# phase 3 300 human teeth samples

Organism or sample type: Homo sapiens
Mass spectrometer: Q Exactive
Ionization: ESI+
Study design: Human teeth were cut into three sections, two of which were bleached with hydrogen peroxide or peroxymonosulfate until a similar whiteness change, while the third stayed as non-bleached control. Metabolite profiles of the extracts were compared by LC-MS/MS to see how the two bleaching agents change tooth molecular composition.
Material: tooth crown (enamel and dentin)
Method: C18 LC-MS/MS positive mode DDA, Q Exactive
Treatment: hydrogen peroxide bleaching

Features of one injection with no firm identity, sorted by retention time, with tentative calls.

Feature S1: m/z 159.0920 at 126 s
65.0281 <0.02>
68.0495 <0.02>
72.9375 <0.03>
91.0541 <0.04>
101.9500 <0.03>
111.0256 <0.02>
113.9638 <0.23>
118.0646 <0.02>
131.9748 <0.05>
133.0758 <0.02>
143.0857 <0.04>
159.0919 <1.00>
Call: Tentative composition C10H11N2+. A better scan would help confirm this.

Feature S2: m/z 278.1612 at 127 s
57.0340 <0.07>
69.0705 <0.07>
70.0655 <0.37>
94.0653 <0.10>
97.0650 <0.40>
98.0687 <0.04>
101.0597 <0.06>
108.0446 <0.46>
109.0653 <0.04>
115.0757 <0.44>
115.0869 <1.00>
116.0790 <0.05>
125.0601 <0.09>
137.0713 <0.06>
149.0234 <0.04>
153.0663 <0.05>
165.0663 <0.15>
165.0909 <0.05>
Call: Ion formula C12H24NO6+; adduct and structure open. A better scan would help confirm this.
Peak formulas, by exact mass: 57.0340 = C3H5O+; 69.0705 = C5H9+; 97.0650 = C6H9O+ loss of C6H15NO5; 101.0597 = C5H9O2+ loss of C7H15NO4; 109.0653 = C7H9O+ loss of C5H15NO5; 115.0757 = C6H11O2+ loss of C6H13NO4; 125.0601 = C7H9O2+ loss of C5H15NO4; 149.0234 = C8H5O3+ loss of C4H19NO3; 165.0909 = C10H13O2+ loss of C2H11NO4

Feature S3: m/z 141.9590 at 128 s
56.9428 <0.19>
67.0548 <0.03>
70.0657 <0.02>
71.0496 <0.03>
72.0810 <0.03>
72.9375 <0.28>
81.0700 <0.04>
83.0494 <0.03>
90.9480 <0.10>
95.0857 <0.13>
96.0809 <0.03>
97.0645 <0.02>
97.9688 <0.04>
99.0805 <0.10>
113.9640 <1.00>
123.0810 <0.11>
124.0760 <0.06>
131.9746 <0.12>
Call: Probably not a sample metabolite as such: iron adduct ion, FeC3H4NO2+.

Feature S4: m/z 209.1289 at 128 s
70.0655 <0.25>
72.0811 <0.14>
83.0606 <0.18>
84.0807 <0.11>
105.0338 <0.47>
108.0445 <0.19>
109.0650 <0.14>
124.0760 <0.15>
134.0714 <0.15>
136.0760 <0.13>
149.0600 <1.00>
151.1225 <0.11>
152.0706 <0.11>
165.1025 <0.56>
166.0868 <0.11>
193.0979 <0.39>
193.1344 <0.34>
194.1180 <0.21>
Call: Ion formula C11H17N2O2+; adduct and structure open. A better scan would help confirm this.
Peak formulas, by exact mass: 70.0655 = C4H8N+ loss of C7H9NO2; 72.0811 = C4H10N+ loss of C7H7NO2; 83.0606 = C4H7N2+ loss of C7H10O2; 84.0807 = C5H10N+ loss of C6H7NO2; 105.0338 = C7H5O+ loss of C4H12N2O; 108.0445 = C6H6NO+ loss of C5H11NO; 109.0650 = C7H9O+ loss of C4H8N2O; 124.0760 = C7H10NO+ loss of C4H7NO; 136.0760 = C8H10NO+ loss of C3H7NO; 149.0600 = C9H9O2+ loss of C2H8N2; 151.1225 = C9H15N2+ loss of C2H2O2; 152.0706 = C8H10NO2+ loss of C3H7N; 165.1025 = C9H13N2O+ loss of C2H4O; 166.0868 = C9H12NO2+ loss of C2H5N; 193.0979 = C10H13N2O2+ loss of CH4

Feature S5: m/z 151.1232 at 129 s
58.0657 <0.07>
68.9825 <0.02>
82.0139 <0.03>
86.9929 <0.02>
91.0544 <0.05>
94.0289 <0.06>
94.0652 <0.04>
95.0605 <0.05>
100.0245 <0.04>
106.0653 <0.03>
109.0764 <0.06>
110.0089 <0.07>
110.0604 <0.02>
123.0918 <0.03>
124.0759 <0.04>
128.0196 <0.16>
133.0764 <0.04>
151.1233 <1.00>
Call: Ion formula C9H15N2+; adduct and structure open. A better scan would help confirm this.

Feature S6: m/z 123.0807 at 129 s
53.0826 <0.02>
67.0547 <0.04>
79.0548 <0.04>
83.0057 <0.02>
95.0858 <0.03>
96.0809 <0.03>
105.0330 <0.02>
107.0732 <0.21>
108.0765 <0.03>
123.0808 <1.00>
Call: C8H11O+; most likely C8H10O as [M+H]+. No structure assigned.

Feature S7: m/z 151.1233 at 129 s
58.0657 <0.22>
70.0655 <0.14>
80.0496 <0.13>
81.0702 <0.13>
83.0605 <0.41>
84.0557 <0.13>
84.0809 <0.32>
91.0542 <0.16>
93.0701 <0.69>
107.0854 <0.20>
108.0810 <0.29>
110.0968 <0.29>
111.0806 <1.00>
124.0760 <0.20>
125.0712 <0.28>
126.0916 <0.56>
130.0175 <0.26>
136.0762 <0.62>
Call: Ion formula C9H15N2+; adduct and structure open. A better scan would help confirm this. Some main peaks are unassigned, so the spectrum may be mixed.

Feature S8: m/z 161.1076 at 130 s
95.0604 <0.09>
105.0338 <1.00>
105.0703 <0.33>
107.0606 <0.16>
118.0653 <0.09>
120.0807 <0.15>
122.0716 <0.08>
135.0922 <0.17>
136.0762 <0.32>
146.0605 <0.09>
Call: Tentative composition C10H13N2+. Some main peaks are unassigned, so the spectrum may be mixed.

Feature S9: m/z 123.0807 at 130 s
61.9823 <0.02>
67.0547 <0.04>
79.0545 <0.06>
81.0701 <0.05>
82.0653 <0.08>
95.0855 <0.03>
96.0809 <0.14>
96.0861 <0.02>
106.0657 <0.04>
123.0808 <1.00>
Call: C8H11O+; most likely C8H10O as [M+H]+. No structure assigned.

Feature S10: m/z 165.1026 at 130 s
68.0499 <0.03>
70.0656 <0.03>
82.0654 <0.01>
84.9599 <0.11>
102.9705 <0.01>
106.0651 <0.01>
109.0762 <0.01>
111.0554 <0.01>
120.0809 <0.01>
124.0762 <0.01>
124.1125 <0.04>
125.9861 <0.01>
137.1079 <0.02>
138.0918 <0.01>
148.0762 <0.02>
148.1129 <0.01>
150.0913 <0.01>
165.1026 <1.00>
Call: Tentative composition C9H13N2O+.

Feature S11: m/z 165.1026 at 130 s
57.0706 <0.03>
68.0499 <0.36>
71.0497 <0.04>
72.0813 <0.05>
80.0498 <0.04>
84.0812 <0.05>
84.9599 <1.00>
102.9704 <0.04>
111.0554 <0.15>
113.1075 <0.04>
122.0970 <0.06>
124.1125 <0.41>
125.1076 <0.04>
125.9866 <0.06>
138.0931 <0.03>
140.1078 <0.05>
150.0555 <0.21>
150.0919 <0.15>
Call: Tentative composition C9H13N2O+. A better scan would help confirm this. Some main peaks are unassigned, so the spectrum may be mixed.

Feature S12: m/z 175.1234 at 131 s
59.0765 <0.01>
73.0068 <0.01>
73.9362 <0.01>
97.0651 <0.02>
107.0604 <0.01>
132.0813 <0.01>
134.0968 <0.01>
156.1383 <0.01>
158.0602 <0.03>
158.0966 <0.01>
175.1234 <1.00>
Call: Tentative composition C11H15N2+.

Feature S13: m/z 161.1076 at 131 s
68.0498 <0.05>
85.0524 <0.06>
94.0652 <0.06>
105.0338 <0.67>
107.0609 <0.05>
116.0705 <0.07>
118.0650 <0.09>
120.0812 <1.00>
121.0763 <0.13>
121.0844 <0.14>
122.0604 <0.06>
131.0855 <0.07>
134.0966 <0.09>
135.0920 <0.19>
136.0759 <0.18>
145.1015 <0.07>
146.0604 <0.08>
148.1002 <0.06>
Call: Tentative composition C10H13N2+.
Peak formulas, by exact mass: 68.0498 = C4H6N+ loss of C6H7N; 94.0652 = C6H8N+ loss of C4H5N; 107.0609 = C6H7N2+ loss of C4H6; 118.0650 = C8H8N+ loss of C2H5N; 120.0812 = C8H10N+ loss of C2H3N; 121.0763 = C7H9N2+ loss of C3H4; 134.0966 = C9H12N+ loss of HCN; 135.0920 = C8H11N2+ loss of C2H2

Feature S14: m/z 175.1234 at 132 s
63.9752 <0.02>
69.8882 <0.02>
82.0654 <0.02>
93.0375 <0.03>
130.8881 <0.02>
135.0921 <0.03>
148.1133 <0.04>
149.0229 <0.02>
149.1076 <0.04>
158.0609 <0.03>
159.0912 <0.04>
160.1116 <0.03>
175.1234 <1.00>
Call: C11H15N2+; most likely C11H14N2 as [M+H]+. No structure assigned.

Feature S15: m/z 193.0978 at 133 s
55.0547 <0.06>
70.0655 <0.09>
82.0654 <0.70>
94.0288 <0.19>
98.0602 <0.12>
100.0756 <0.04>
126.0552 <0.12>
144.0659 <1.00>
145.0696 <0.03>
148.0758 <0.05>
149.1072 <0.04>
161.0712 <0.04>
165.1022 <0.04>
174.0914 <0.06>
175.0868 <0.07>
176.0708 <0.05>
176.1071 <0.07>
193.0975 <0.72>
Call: Tentative composition C10H13N2O2+.
Peak formulas, by exact mass: 55.0547 = C4H7+ loss of C6H6N2O2; 70.0655 = C4H8N+ loss of C6H5NO2; 82.0654 = C5H8N+ loss of C5H5NO2; 94.0288 = C5H4NO+ loss of C5H9NO; 98.0602 = C5H8NO+ loss of C5H5NO; 126.0552 = C6H8NO2+ loss of C4H5N; 148.0758 = C9H10NO+ loss of CH3NO; 149.1072 = C9H13N2+ loss of CO2; 175.0868 = C10H11N2O+ loss of H2O; 176.0708 = C10H10NO2+ loss of NH3; 193.0975 = C10H13N2O2+ (precursor)
